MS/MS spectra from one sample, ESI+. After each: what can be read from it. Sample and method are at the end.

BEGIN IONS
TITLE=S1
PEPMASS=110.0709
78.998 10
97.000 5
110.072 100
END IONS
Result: Best ion formula, uncertain: C5H8N3+. This scan alone may not settle the call. Eluted at 10.1 min.

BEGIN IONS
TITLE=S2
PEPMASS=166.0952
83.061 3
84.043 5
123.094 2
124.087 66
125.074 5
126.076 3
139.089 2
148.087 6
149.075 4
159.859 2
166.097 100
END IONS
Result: C8H12N3O+; most likely C8H11N3O as [M+H]+. No structure assigned. Eluted at 10.3 min.
Peak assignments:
  83.061 C4H7N2+ (loss of C4H5NO)
  84.043 C4H6NO+ (loss of C4H6N2)
  124.087 C6H10N3+ (loss of C2H2O)
  148.087 C8H10N3+ (loss of H2O)
  166.097 C8H12N3O+ precursor
Ranked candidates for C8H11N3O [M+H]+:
  CC(=O)Nc1ccc(C)c(N)n1 (in silico) (0.08)
  CC(=O)Nc1cc(C)cc(N)n1 (in silico) (0.04)
  CC(=O)Nc1nc(N)ccc1C (in silico) (0.03)
  not listed (0.85)

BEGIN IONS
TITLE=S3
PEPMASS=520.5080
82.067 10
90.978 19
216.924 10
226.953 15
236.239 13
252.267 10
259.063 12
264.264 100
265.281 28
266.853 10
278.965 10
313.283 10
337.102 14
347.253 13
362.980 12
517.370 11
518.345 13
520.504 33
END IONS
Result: Best ion formula, uncertain: C34H66NO2+. Much of the strong signal is not assigned to this ion. Eluted at 9.8 min.

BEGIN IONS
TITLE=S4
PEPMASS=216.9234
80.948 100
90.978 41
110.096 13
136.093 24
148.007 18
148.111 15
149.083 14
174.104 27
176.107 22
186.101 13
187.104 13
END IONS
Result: Best ion formula, uncertain: C5H4Cl3O3+. This scan alone may not settle the call. Eluted at 9.7 min.

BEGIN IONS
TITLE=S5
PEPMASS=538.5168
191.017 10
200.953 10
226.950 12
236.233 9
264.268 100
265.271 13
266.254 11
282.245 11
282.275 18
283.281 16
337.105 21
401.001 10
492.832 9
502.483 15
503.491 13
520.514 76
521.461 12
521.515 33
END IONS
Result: C34H68NO3+; most likely C34H67NO3 as [M+H]+. No structure assigned. Eluted at 9.7 min.

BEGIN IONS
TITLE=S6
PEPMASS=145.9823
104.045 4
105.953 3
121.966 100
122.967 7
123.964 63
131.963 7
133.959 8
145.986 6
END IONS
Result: Reads as inorganic or metal-containing ion. Eluted at 9.7 min.

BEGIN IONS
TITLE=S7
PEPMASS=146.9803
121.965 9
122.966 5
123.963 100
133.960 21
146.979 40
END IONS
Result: Reads as inorganic or metal-containing ion. Eluted at 9.8 min.

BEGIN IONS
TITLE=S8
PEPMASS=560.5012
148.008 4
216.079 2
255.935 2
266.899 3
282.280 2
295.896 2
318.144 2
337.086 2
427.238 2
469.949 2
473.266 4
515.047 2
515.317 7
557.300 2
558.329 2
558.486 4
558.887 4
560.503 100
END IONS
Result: Best ion formula, uncertain: C36H66NO3+. This scan alone may not settle the call. Eluted at 9.7 min.

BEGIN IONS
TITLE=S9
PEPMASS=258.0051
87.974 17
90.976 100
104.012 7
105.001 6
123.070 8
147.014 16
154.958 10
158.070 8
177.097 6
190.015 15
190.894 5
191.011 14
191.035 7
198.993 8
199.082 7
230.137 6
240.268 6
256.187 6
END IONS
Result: Reads as inorganic or metal-containing ion. This scan alone may not settle the call. Eluted at 9.6 min.

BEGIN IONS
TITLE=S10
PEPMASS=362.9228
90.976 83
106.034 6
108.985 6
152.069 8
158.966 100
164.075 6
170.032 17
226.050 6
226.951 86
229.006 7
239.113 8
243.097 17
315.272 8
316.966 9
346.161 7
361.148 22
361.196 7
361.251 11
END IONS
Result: Reads as inorganic or metal-containing ion. Eluted at 10.2 min.

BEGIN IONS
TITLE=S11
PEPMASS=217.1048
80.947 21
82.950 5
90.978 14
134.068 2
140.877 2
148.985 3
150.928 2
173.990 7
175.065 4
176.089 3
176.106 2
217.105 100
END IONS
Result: Reads as inorganic or metal-containing ion. Eluted at 9.8 min.

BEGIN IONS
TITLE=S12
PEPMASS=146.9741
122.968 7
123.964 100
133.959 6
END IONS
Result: Reads as inorganic or metal-containing ion. Eluted at 10.2 min.

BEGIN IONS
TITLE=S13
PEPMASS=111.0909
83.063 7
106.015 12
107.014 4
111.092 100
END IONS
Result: Best ion formula, uncertain: C6H11N2+. This scan alone may not settle the call. Eluted at 10.4 min.

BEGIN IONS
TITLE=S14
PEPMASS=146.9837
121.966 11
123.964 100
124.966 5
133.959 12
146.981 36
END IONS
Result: Reads as inorganic or metal-containing ion. Eluted at 10.0 min.

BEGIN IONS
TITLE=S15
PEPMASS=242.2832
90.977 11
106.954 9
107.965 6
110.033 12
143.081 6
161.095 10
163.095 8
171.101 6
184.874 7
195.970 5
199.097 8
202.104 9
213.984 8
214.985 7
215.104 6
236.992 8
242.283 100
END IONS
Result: Best ion formula, uncertain: C16H36N+. This scan alone may not settle the call. Eluted at 9.7 min.

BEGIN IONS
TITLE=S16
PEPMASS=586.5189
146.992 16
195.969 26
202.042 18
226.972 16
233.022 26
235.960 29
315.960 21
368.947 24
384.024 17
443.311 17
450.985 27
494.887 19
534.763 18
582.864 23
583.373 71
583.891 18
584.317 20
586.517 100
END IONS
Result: Ion formula C36H69NNaO3+; adduct and structure open. Another ion of the same compound would help confirm this. Much of the strong signal is not assigned to this ion. Eluted at 9.8 min.

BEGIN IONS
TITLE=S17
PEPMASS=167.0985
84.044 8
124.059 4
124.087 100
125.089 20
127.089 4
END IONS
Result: Best ion formula, uncertain: C6H13N3NaO+. The selected precursor is its M+1 isotope peak. Eluted at 9.7 min.

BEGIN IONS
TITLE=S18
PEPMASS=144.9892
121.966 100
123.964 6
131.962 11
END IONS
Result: Reads as inorganic or metal-containing ion. Eluted at 9.9 min.

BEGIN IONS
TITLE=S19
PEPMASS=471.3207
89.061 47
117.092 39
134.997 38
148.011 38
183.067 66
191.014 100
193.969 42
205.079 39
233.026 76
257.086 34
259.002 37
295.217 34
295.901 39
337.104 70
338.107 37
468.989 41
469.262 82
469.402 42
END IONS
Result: By mass alone: 117.092 C6H13O2+, 89.061 C4H9O2+. No confident formula. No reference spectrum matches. Eluted at 9.9 min.

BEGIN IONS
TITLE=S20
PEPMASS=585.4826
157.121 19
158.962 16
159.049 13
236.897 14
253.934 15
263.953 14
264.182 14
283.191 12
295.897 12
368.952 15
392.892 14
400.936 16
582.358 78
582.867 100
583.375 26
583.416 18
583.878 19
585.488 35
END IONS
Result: Best ion formula, uncertain: C36H66NaO4+. This scan alone may not settle the call. Much of the strong signal is not assigned to this ion. Eluted at 10.1 min.

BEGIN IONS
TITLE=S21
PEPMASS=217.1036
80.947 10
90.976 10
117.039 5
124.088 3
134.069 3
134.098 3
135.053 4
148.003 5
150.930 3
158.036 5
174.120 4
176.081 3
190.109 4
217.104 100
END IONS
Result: Reads as inorganic or metal-containing ion. This scan alone may not settle the call. Eluted at 10.1 min.

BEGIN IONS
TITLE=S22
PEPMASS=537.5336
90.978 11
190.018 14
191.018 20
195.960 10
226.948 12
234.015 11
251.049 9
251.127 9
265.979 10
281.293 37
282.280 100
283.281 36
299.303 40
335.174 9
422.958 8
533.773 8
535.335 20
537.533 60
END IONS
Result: Best ion formula, uncertain: C34H69N2O2+. Eluted at 10.3 min.

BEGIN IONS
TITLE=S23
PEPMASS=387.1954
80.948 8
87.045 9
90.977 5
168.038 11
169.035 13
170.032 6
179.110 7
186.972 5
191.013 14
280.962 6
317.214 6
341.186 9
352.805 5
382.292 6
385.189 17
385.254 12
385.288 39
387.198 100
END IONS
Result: By mass alone: 87.045 C4H7O2+. No confident formula. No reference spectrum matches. Eluted at 9.7 min.

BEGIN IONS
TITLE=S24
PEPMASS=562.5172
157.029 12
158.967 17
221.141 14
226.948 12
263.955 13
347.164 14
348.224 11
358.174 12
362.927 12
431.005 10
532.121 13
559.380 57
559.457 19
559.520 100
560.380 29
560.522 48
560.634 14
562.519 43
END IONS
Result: Best ion formula, uncertain: C36H68NO3+. This scan alone may not settle the call. Much of the strong signal is not assigned to this ion. Eluted at 10.0 min.

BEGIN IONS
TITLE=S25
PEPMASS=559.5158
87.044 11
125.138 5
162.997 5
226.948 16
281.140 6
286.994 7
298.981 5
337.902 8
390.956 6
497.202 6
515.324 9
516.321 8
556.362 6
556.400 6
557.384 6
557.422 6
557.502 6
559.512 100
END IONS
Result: By mass alone: 87.044 C4H7O2+. No confident formula. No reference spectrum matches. Eluted at 10.3 min.

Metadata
Organism: Homo sapiens
MS platform: impact
Preparation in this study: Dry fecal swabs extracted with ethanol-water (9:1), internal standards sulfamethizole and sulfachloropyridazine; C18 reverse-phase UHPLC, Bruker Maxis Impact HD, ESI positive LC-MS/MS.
Extract: ethanol-water (9:1)
Time: day 6
Clinical group: healthy
Method: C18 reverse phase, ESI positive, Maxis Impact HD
Material: feces
Project: Malawi Legume Study
Repository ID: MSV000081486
